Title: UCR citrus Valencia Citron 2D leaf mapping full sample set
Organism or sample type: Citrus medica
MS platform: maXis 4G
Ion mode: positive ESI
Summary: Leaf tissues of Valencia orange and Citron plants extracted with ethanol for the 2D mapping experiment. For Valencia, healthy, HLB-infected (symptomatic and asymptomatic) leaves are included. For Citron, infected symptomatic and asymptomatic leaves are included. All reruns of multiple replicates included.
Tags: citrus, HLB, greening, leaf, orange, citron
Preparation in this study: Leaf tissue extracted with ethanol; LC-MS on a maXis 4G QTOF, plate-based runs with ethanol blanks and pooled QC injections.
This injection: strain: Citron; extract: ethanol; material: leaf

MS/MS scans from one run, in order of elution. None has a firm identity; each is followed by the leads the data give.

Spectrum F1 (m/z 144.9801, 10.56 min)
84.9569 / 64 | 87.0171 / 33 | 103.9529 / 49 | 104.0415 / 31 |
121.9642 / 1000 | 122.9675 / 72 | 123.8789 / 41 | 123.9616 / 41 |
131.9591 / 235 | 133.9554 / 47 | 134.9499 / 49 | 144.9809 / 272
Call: Reads as inorganic or metal-containing ion.

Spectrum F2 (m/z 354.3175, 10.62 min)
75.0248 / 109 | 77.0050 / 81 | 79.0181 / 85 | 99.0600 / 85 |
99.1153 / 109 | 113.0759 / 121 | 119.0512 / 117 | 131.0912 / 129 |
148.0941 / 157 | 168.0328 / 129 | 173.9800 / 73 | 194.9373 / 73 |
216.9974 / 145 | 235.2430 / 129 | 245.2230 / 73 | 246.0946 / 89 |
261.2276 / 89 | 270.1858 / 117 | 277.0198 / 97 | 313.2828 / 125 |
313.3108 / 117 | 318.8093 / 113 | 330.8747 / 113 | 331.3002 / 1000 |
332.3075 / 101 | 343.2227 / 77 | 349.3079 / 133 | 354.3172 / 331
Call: Unassigned.

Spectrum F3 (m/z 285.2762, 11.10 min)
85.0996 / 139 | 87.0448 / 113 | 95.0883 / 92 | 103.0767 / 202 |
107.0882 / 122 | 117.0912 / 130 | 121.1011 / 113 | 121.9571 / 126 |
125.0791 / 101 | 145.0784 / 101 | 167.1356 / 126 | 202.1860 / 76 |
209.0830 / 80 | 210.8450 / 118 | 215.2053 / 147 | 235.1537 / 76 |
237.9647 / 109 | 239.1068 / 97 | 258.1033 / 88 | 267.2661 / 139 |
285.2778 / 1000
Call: Composition C18H37O2+; not identified further. This scan alone may not settle the call.

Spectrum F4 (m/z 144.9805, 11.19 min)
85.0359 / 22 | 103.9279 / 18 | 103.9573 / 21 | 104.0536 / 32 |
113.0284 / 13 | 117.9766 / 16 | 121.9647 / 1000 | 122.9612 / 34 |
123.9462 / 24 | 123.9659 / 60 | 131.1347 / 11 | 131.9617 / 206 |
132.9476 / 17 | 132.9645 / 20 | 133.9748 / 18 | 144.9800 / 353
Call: Reads as inorganic or metal-containing ion.

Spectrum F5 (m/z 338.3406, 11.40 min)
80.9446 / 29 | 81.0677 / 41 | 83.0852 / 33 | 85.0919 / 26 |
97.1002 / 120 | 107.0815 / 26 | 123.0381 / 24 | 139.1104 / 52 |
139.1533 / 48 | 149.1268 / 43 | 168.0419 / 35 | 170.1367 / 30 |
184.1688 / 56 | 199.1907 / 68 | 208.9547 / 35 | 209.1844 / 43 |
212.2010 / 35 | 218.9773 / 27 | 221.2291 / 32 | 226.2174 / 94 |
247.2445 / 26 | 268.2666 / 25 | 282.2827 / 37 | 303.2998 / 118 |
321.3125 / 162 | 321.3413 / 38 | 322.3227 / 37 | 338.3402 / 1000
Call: Likely the lipid FA 22:1 amide (C22H43NO, [M+H]+).

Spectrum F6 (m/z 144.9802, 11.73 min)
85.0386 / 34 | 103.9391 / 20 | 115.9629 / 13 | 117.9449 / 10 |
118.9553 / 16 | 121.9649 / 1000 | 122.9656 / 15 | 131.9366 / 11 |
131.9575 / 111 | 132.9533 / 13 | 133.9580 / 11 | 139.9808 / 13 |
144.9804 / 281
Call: Tentative composition C2H7ClO3P+. This scan alone may not settle the call. Much of the strong signal is not assigned to this ion.

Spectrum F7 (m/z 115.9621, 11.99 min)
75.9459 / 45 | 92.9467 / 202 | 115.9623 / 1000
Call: Reads as inorganic or metal-containing ion. This scan alone may not settle the call.

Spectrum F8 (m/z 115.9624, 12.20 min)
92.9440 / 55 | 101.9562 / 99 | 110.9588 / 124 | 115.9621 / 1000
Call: Reads as inorganic or metal-containing ion.

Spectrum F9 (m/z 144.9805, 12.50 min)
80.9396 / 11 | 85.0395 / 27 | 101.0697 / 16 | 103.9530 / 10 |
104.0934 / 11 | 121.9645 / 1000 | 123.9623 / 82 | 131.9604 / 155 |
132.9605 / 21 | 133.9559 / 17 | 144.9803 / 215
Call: Reads as inorganic or metal-containing ion.

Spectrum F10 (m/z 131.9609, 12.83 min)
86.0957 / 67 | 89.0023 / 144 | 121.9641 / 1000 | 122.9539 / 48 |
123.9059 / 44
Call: Reads as inorganic or metal-containing ion. This scan alone may not settle the call.

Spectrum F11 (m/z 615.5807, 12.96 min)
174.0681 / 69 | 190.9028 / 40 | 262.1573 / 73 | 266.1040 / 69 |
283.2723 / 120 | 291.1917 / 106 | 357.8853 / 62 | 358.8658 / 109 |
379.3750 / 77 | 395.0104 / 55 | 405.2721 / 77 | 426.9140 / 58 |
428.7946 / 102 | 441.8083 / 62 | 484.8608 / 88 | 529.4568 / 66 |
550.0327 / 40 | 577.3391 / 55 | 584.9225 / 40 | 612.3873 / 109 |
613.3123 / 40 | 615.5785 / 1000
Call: Tentative composition C38H76N2NaO2+. This ion alone may not settle the call.

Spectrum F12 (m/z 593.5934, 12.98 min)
87.9742 / 24 | 162.8968 / 40 | 163.1454 / 49 | 229.0026 / 31 |
303.0800 / 38 | 309.3234 / 50 [C20H41N2+] | 310.3094 / 1000 [C20H40NO+] | 311.3132 / 179 |
312.3174 / 31 | 327.3329 / 57 | 328.3438 / 31 | 338.3376 / 19 |
351.9735 / 47 | 403.7246 / 33 | 408.8947 / 49 | 411.2312 / 57 |
415.1438 / 38 | 422.9689 / 30 | 574.4828 / 40 | 590.4015 / 43 |
591.3961 / 19
Call: Ion C38H77N2O2+, likely [M+H]+ of C38H76N2O2; structure open. This scan alone may not settle the call.
Structure candidates for C38H76N2O2 [M+H]+, most likely first: CCCCCCCCCCCCCCCCCC(=O)NCCNC(=O)CCCCCCCCCCCCCCCCC (31%); CC(C)CCCCCCCCCCCCCCC(=O)NCCNC(=O)CCCCCCCCCCCCCCC(C)C (6%); other (63%)

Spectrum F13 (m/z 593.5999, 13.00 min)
209.0077 / 44 | 250.1236 / 55 | 280.1044 / 73 | 282.2776 / 73 [C18H36NO+] |
284.8074 / 44 | 308.8329 / 32 | 309.3358 / 89 | 310.2626 / 28 |
310.3087 / 1000 [C20H40NO+] | 311.3112 / 293 | 327.3344 / 319 [C20H43N2O+] | 328.3423 / 96 |
384.7359 / 39 | 487.2386 / 50 | 507.1948 / 32 | 590.3742 / 85 |
590.5098 / 41 | 593.5948 / 64 [precursor]
Call: [M+H]+ of C38H76N2O2; probably CCCCCCCCCCCCCCCCCC(=O)NCCNC(=O)CCCCCCCCCCCCCCCCC or a near isomer. Class: Fatty Acyls.
Structure candidates for C38H76N2O2 [M+H]+, most likely first: CCCCCCCCCCCCCCCCCC(=O)NCCNC(=O)CCCCCCCCCCCCCCCCC (71%); other (29%)

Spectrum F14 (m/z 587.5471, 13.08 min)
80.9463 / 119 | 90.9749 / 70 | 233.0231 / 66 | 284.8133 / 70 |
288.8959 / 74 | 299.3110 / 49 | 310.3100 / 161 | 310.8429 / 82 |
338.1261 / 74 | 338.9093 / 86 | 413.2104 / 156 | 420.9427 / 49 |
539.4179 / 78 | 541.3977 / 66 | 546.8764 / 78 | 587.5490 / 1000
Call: Tentative composition C36H72N2NaO2+. This ion alone may not settle the call.

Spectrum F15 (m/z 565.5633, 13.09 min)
168.0350 / 35 | 183.0973 / 51 | 216.1156 / 41 | 224.0591 / 39 |
225.0357 / 44 | 245.0844 / 37 | 273.9131 / 55 | 281.2903 / 60 |
282.2397 / 39 [C17H32NO2+] | 282.2794 / 333 [C18H36NO+] | 283.2836 / 69 | 299.3051 / 148 [C18H39N2O+] |
300.3042 / 49 | 309.3231 / 129 [C20H41N2+] | 310.3111 / 443 [C20H40NO+] | 311.3082 / 90 |
327.3194 / 88 | 368.7950 / 35 | 369.1865 / 42 | 393.2951 / 51 |
459.2002 / 41 | 479.7096 / 37 | 503.4258 / 39 | 550.2701 / 35 |
562.3483 / 48 | 563.2524 / 39 | 563.5123 / 35 | 565.5690 / 1000 [precursor]
Call: [M+H]+ of C36H72N2O2; a weak lead is N-[2-(hexadecanoylamino)ethyl]octadecanamide, CCCCCCCCCCCCCCCCCC(=O)NCCNC(=O)CCCCCCCCCCCCCCC or something close to it. This scan alone may not settle the call.
Structure candidates for C36H72N2O2 [M+H]+, most likely first: N-[2-(hexadecanoylamino)ethyl]octadecanamide, CCCCCCCCCCCCCCCCCC(=O)NCCNC(=O)CCCCCCCCCCCCCCC (69%); other (31%)

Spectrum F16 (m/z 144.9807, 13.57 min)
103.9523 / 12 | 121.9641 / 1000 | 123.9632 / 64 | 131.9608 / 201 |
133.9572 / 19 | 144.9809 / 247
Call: Reads as inorganic or metal-containing ion.

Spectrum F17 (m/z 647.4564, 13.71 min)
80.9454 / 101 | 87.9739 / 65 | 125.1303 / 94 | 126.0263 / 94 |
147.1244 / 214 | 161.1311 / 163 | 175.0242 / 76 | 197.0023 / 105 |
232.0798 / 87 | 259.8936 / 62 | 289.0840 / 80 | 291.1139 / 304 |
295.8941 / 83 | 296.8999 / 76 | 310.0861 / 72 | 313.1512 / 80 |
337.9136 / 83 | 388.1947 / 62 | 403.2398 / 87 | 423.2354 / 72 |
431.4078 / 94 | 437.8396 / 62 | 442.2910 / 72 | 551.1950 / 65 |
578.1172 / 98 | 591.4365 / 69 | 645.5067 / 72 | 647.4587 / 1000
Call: Tentative composition C42H64O3P+. This scan alone may not settle the call.

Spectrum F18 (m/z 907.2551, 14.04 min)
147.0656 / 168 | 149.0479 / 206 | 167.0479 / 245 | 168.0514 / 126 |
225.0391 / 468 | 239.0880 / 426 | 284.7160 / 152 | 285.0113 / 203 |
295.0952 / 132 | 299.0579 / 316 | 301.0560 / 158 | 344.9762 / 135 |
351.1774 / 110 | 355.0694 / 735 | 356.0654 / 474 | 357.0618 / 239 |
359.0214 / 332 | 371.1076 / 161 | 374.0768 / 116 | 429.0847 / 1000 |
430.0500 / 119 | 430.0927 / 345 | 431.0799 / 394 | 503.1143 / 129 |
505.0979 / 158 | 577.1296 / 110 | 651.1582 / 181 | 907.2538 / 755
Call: Reads as siloxane background ion. This scan alone may not settle the call.

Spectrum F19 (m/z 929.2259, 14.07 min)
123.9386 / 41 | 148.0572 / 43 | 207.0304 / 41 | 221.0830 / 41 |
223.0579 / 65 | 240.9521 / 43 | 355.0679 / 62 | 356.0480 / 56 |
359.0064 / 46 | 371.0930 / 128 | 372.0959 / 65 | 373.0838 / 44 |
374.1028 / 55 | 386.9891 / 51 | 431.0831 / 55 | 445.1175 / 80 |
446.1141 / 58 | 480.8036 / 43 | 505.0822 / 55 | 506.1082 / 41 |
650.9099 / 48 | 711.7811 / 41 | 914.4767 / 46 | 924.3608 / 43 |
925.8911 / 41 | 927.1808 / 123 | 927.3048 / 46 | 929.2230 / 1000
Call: Reads as siloxane background ion. This scan alone may not settle the call.
